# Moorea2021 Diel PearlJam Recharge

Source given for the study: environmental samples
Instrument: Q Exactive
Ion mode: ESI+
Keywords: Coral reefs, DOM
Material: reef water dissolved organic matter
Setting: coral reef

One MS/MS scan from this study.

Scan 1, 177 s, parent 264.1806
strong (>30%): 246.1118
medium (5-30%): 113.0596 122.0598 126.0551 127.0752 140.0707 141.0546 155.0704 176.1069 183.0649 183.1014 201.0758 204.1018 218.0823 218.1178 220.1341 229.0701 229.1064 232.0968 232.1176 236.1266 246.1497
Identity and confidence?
Ion formula probably C12H26NO5+. This spectrum alone may not be enough to confirm it.
